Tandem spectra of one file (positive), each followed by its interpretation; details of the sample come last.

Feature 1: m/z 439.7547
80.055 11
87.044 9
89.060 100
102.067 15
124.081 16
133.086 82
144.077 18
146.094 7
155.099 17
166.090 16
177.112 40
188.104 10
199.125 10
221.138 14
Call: Small ions: 89.060 C4H9O2+, 87.044 C4H7O2+. Commonly read as 89.060 (polyethylene glycol unit), though other structures fit. Formula: undetermined. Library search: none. RT 10.2 min.

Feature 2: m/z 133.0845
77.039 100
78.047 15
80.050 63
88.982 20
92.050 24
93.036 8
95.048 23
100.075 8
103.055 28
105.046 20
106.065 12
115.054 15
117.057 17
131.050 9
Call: Formula: undetermined. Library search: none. RT 10.2 min.

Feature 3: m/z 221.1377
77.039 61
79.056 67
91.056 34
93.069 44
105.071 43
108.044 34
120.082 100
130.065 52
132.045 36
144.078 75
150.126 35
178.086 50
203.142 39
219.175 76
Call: Formula: undetermined. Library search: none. RT 10.2 min.

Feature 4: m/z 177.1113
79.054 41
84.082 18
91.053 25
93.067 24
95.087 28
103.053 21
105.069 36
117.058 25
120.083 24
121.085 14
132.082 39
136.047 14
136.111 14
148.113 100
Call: Small ions: 121.085 C5H13O3+, 84.082 C5H10N+. Commonly read as 84.082 (lysine or pipecolate immonium), though other structures fit. Formula: undetermined. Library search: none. RT 10.2 min.

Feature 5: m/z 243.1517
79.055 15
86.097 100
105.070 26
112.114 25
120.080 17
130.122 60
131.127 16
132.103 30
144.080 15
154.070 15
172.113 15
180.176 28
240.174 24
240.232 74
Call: Small ions: 112.114 C7H14N+, 105.070 C8H9+, 86.097 C5H12N+. Commonly read as 86.097 (leucine or isoleucine immonium), though other structures fit. Formula: undetermined. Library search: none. RT 10.2 min.

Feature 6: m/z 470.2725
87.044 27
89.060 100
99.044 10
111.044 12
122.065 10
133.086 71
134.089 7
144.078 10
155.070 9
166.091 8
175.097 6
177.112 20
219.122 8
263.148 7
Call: Small ions: 89.060 C4H9O2+, 87.044 C4H7O2+. Commonly read as 89.060 (polyethylene glycol unit), though other structures fit. Formula: undetermined. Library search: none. RT 10.3 min.

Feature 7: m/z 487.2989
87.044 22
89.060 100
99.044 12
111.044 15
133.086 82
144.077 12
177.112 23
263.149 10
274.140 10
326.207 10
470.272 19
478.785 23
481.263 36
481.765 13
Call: Losses from the precursor: NH3 to 470.272. Small ions: 89.060 C4H9O2+, 87.044 C4H7O2+. Commonly read as 89.060 (polyethylene glycol unit), though other structures fit. Formula: undetermined. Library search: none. RT 10.3 min.

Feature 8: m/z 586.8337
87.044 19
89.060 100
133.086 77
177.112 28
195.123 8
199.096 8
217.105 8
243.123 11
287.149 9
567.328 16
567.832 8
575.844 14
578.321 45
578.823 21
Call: Small ions: 89.060 C4H9O2+, 87.044 C4H7O2+. Commonly read as 89.060 (polyethylene glycol unit), though other structures fit. Formula: undetermined. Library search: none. RT 10.3 min.

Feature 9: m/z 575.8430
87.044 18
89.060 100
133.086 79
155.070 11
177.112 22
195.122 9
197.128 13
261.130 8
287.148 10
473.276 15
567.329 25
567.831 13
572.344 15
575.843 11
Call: Small ions: 89.060 C4H9O2+, 87.044 C4H7O2+. Commonly read as 89.060 (polyethylene glycol unit), though other structures fit. Formula: undetermined. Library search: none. RT 10.3 min.

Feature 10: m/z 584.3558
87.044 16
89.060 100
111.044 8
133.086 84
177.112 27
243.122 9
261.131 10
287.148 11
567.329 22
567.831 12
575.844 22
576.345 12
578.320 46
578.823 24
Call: Losses from the precursor: NH3 to 567.329. Small ions: 89.060 C4H9O2+, 87.044 C4H7O2+. Commonly read as 89.060 (polyethylene glycol unit), though other structures fit. Formula: undetermined. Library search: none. RT 10.3 min.

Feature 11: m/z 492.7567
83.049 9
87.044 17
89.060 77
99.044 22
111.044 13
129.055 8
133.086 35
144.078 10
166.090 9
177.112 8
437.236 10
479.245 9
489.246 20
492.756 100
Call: Small ions: 89.060 C4H9O2+, 87.044 C4H7O2+. Commonly read as 89.060 (polyethylene glycol unit), though other structures fit. Formula: undetermined. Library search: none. RT 10.3 min.

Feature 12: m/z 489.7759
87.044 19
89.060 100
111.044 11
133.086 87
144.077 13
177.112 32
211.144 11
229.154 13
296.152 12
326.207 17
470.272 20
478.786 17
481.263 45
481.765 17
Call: Small ions: 89.060 C4H9O2+, 87.044 C4H7O2+. Commonly read as 89.060 (polyethylene glycol unit), though other structures fit. Formula: undetermined. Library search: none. RT 10.4 min.

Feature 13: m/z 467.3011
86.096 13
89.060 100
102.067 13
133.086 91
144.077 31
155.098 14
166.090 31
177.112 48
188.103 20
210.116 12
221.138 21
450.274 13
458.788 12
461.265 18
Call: Losses from the precursor: NH3 to 450.274. Small ions: 89.060 C4H9O2+, 86.096 C5H12N+. Commonly read as 89.060 (polyethylene glycol unit), though other structures fit. Formula: undetermined. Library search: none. RT 10.4 min.

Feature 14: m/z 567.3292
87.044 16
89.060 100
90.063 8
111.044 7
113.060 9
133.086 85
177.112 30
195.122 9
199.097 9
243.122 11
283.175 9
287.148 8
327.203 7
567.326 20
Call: Small ions: 89.060 C4H9O2+, 87.044 C4H7O2+. Commonly read as 89.060 (polyethylene glycol unit), though other structures fit. Tentative formulas, best first: C34H47O7+ (89% of fragment height). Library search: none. RT 10.4 min.

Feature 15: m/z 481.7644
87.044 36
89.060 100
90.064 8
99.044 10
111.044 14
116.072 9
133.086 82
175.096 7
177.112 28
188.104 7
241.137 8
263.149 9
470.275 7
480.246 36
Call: Small ions: 116.072 C5H10NO2+, 89.060 C4H9O2+, 87.044 C4H7O2+. Commonly read as 89.060 (polyethylene glycol unit), though other structures fit. Formula: undetermined. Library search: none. RT 10.4 min.

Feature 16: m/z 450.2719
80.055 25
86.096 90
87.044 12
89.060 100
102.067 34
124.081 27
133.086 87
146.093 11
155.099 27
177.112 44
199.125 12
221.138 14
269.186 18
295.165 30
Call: Small ions: 89.060 C4H9O2+, 87.044 C4H7O2+, 86.096 C5H12N+. Commonly read as 89.060 (polyethylene glycol unit), 86.096 (leucine or isoleucine immonium), though other structures fit. Formula: undetermined. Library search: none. RT 10.4 min.

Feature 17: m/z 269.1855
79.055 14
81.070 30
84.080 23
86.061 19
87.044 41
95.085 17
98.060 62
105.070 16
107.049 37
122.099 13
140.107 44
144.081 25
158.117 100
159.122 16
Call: Small ions: 87.044 C4H7O2+, 84.080 C5H10N+, 81.070 C6H9+. Commonly read as 84.080 (lysine or pipecolate immonium), though other structures fit. Tentative formulas, best first: C14H25N2O3+ (82% of fragment height). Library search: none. RT 10.5 min.

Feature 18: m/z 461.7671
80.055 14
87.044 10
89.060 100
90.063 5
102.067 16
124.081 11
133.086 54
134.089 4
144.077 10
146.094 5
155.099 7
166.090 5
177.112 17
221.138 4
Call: Small ions: 89.060 C4H9O2+, 87.044 C4H7O2+. Commonly read as 89.060 (polyethylene glycol unit), though other structures fit. Formula: undetermined. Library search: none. RT 10.5 min.

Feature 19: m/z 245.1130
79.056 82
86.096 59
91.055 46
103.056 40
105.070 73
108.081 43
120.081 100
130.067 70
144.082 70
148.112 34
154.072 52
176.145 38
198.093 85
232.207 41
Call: Small ions: 120.081 C8H10N+, 105.070 C8H9+, 79.056 C6H7+. Commonly read as 120.081 (phenylalanine immonium), though other structures fit. Formula: undetermined. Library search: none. RT 10.5 min.

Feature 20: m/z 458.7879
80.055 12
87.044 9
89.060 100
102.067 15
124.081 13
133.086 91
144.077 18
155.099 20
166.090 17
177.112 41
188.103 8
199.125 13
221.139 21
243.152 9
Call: Small ions: 89.060 C4H9O2+, 87.044 C4H7O2+. Commonly read as 89.060 (polyethylene glycol unit), though other structures fit. Formula: undetermined. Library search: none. RT 10.5 min.

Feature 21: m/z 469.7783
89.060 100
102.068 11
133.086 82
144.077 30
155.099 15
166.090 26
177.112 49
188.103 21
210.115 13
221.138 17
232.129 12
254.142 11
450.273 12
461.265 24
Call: Small ions: 89.060 C4H9O2+. Commonly read as 89.060 (polyethylene glycol unit), though other structures fit. Formula: undetermined. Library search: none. RT 10.5 min.

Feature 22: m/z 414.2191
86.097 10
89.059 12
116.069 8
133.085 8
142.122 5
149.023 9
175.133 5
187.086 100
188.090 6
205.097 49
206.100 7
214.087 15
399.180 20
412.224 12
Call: Small ions: 116.069 C5H10NO2+, 89.059 C4H9O2+, 86.097 C5H12N+. Formula: undetermined. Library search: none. RT 10.6 min.

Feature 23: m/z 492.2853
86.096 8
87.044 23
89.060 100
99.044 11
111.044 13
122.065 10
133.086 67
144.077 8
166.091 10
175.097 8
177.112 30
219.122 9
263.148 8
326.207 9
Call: Small ions: 89.060 C4H9O2+, 87.044 C4H7O2+, 86.096 C5H12N+. Commonly read as 89.060 (polyethylene glycol unit), though other structures fit. Formula: undetermined. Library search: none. RT 10.6 min.

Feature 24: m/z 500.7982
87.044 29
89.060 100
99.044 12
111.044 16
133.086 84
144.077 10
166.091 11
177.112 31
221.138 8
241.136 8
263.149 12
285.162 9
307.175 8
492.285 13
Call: Small ions: 89.060 C4H9O2+, 87.044 C4H7O2+. Commonly read as 89.060 (polyethylene glycol unit), though other structures fit. Formula: undetermined. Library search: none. RT 10.6 min.

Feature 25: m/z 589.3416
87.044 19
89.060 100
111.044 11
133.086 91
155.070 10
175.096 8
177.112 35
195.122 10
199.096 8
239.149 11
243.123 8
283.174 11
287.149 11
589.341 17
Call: Small ions: 89.060 C4H9O2+, 87.044 C4H7O2+. Commonly read as 89.060 (polyethylene glycol unit), though other structures fit. Tentative formulas, best first: C26H53O14+ (93% of fragment height). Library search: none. RT 10.6 min.

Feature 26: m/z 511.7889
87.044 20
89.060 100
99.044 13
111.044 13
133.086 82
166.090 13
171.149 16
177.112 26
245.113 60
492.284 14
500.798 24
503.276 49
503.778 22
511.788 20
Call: Small ions: 89.060 C4H9O2+, 87.044 C4H7O2+. Commonly read as 89.060 (polyethylene glycol unit), though other structures fit. Formula: undetermined. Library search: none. RT 10.6 min.

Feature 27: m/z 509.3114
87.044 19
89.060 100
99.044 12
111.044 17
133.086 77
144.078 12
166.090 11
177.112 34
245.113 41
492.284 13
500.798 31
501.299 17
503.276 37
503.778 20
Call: Losses from the precursor: NH3 to 492.284. Small ions: 89.060 C4H9O2+, 87.044 C4H7O2+. Commonly read as 89.060 (polyethylene glycol unit), though other structures fit. Formula: undetermined. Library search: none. RT 10.6 min.

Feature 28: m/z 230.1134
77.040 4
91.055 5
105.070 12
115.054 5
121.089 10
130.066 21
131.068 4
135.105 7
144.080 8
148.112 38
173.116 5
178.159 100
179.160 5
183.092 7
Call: Small ions: 148.112 C10H14N+, 105.070 C8H9+, 91.055 C7H7+. Formula: undetermined. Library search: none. RT 10.7 min.

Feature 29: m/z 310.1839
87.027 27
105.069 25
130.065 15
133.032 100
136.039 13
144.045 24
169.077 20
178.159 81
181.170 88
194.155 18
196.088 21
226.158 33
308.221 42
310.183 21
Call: Formula: undetermined. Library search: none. RT 10.7 min.

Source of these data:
Organism or sample type: Xenorhabdus eapokensis
Mass spectrometer: impact
Preparation in this study: Culture with XAD-16 resin extracted with n-butanol, dried, taken up in methanol, 1:10 dilution; UltiMate 3000 UPLC with Impact II qTOF, positive ESI, MeCN/0.1% formic acid gradient, MS/MS.
Extract: n-butanol extract of XAD-16 resin
Material: bacterial culture extract
Method: UPLC-ESI-qTOF Impact II, positive mode
Data set: Xenorhabdus eapokensis
